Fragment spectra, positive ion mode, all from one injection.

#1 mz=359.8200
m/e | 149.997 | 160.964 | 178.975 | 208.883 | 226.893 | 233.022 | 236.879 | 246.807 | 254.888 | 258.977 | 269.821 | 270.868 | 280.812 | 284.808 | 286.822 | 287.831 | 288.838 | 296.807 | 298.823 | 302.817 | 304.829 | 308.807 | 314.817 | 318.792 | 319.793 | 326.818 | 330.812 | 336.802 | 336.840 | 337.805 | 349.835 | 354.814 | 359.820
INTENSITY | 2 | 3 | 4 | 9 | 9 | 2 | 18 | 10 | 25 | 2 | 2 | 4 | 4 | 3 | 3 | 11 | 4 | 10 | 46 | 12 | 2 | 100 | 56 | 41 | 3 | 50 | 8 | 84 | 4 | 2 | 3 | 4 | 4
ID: Reads as inorganic or metal-containing ion. Eluted at 727 s.

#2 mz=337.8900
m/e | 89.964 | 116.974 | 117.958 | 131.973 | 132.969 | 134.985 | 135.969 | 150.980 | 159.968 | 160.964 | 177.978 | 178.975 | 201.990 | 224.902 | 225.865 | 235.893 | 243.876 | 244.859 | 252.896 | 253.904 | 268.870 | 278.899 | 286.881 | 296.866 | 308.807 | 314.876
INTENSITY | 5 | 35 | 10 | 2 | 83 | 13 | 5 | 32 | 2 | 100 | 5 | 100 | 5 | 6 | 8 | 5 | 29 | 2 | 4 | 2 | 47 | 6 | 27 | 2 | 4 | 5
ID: Reads as inorganic or metal-containing ion. Eluted at 727 s.

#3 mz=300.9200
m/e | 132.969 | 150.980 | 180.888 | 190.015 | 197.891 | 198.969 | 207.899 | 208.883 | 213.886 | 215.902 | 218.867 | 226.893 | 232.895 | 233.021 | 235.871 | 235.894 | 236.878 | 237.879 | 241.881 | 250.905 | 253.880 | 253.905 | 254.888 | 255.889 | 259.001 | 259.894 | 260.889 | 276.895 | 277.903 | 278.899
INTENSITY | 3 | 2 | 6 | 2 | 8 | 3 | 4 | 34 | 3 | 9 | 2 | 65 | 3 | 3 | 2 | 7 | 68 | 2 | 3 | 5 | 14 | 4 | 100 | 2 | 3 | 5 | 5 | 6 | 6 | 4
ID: Reads as inorganic or metal-containing ion. Eluted at 727 s.

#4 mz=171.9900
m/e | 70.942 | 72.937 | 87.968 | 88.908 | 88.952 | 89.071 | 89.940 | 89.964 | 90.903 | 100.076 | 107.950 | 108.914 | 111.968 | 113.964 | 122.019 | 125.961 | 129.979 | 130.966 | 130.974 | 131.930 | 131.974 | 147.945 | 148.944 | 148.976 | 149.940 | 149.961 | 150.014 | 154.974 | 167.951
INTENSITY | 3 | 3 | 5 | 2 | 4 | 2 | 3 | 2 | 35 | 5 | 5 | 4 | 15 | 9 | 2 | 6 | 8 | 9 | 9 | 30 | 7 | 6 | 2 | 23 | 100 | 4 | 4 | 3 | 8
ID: Reads as inorganic or metal-containing ion. Eluted at 729 s.

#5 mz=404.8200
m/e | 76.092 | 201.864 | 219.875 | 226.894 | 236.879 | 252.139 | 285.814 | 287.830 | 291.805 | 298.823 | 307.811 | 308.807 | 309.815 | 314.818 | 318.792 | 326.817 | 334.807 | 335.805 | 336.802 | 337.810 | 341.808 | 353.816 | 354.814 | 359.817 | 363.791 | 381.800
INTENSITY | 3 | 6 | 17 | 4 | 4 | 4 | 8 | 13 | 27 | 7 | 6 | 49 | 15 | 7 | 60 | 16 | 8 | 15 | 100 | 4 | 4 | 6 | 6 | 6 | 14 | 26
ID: Reads as inorganic or metal-containing ion. Eluted at 729 s.

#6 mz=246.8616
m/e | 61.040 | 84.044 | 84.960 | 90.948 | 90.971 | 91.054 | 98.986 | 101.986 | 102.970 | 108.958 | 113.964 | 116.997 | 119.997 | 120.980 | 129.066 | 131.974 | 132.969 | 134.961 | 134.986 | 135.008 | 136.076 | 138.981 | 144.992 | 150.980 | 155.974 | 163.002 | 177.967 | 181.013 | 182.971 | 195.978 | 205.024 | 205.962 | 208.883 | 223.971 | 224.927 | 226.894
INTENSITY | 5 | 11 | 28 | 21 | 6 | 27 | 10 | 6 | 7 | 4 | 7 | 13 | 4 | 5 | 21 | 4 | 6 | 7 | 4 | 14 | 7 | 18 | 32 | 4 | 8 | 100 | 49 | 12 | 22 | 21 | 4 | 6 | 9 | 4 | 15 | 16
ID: Reads as inorganic or metal-containing ion. Eluted at 731 s.

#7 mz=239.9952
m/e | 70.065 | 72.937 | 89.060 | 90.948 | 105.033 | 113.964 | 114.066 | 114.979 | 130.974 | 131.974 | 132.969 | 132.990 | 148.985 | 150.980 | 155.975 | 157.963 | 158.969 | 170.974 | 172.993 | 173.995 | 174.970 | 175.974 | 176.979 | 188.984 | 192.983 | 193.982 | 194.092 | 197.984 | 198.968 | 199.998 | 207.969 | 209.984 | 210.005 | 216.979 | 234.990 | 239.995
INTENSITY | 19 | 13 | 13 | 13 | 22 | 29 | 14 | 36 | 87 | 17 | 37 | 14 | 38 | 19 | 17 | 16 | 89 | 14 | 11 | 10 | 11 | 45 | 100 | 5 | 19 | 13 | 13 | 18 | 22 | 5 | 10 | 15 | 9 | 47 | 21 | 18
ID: Reads as inorganic or metal-containing ion. Eluted at 731 s.

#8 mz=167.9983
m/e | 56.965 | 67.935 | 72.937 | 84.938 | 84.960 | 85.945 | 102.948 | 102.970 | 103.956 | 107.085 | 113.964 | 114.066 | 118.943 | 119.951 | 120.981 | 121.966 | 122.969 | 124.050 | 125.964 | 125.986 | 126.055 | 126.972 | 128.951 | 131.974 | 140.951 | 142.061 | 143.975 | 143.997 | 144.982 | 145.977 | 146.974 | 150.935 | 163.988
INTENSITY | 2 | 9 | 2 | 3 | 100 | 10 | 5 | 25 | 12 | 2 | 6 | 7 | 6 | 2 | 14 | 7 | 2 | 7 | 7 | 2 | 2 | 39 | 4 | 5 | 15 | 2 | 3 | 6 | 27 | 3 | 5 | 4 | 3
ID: Reads as inorganic or metal-containing ion. Eluted at 731 s.

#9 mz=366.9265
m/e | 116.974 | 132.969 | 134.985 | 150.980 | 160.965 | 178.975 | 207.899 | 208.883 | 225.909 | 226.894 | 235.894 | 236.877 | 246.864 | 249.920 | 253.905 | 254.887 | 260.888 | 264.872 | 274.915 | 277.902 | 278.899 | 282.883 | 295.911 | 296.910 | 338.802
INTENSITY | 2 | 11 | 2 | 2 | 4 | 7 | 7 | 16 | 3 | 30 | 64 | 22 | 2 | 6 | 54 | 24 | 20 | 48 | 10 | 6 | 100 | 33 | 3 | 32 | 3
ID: Reads as inorganic or metal-containing ion. Eluted at 732 s.

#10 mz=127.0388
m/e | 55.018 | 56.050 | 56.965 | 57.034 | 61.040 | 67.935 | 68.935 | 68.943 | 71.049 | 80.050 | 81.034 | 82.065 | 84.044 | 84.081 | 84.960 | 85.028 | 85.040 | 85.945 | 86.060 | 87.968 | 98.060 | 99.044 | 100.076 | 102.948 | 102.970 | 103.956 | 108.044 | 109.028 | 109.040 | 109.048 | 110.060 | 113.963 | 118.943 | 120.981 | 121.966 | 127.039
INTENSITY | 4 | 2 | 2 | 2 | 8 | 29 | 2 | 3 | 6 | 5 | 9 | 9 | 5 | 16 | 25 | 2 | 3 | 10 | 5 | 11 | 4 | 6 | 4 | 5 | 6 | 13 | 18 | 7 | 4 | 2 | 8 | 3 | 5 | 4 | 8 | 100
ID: Precursor loses H2O to 109.028, CO to 99.044, CH2O2 to 81.034. Small ions: 109.028 C6H5O2+, 99.044 C5H7O2+, 85.040 C3H5N2O+, 85.028 C4H5O2+, 81.034 C5H5O+, 71.049 C4H7O+, 57.034 C3H5O+, 55.018 C3H3O+. Eluted at 735 s.

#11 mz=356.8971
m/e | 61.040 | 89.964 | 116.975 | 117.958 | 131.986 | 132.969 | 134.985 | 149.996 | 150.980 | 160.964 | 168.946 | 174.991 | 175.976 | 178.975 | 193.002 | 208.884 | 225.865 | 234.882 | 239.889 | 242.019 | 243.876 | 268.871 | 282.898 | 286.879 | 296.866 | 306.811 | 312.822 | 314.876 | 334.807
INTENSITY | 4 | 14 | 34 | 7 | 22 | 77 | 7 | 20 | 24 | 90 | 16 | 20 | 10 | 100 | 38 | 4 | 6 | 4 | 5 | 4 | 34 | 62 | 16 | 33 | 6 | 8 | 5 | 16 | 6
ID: Reads as inorganic or metal-containing ion. Eluted at 735 s.

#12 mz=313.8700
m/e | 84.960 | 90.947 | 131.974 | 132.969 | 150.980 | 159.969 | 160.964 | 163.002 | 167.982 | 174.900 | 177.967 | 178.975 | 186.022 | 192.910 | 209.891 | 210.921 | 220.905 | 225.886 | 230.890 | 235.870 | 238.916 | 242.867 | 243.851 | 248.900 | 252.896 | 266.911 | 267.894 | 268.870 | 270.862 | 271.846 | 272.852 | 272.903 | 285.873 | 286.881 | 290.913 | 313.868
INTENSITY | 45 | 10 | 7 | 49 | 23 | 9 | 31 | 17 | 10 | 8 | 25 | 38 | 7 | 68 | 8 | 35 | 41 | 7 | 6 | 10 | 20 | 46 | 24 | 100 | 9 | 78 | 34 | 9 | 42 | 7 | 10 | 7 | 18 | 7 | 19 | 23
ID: Reads as inorganic or metal-containing ion. Eluted at 735 s.

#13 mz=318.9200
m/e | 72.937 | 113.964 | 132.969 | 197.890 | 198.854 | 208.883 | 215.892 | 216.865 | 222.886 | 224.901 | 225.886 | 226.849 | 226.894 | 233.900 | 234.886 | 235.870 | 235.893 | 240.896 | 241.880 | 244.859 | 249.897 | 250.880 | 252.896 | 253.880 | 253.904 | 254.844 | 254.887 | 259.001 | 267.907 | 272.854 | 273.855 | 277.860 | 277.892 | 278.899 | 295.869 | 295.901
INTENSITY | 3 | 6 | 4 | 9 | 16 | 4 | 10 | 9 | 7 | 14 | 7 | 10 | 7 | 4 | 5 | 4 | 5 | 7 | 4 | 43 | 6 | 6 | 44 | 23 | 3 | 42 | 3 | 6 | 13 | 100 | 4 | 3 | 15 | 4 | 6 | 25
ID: Reads as inorganic or metal-containing ion. Eluted at 736 s.

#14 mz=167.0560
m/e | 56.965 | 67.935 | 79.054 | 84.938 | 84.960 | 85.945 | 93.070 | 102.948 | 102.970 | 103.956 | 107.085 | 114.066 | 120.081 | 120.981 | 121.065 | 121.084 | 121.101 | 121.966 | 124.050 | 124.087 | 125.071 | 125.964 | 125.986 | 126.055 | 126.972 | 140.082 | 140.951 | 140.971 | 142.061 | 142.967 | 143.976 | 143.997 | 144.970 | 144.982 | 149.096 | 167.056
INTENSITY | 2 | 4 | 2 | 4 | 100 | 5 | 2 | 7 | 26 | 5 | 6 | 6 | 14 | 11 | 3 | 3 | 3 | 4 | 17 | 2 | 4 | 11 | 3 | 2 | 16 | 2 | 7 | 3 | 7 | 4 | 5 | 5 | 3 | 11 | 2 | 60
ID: C6H7N4O2+; most likely C6H6N4O2 as [M+H]+. No structure assigned. Some main peaks are unassigned, so the spectrum may be mixed. Eluted at 736 s.

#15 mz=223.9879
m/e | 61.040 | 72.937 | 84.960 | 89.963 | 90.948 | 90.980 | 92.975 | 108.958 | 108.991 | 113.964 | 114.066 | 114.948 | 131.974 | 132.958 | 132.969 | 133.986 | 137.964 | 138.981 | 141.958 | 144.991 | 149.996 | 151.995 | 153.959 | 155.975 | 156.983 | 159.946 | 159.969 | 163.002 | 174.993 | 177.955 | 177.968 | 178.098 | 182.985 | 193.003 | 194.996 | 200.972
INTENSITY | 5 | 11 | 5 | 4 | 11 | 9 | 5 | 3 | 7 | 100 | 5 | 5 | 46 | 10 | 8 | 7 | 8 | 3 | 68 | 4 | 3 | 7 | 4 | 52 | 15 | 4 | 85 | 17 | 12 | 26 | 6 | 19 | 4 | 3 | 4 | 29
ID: Reads as inorganic or metal-containing ion. Eluted at 737 s.

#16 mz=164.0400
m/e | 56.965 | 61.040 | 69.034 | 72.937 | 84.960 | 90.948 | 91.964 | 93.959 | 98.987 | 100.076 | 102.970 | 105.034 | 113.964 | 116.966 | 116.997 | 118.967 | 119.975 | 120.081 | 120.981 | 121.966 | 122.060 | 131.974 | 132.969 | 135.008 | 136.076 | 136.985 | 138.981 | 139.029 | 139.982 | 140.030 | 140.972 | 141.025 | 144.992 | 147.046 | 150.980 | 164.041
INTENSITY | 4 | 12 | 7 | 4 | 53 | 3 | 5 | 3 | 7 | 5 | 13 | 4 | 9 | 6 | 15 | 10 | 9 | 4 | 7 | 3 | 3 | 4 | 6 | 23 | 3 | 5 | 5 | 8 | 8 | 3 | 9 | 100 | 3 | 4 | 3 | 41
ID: No confident match or formula. Eluted at 738 s.

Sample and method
Source: Homo sapiens
Mass spectrometer: Q Exactive
Preparation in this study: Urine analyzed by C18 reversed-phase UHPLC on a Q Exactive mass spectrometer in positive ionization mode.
Clinical group: type 1 diabetes
Material: urine
Method: C18 RP-UHPLC positive mode, Q Exactive
Project: SEED Grants - - Urine
Accession: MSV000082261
